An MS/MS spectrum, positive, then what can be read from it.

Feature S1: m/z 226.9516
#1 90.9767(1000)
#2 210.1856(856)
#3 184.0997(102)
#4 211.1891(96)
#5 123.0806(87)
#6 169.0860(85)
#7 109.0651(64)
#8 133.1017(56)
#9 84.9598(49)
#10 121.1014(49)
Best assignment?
Reads as salt cluster ion (C3H3O6Na4+). (p = 0.94). Observed at 3.3 min.

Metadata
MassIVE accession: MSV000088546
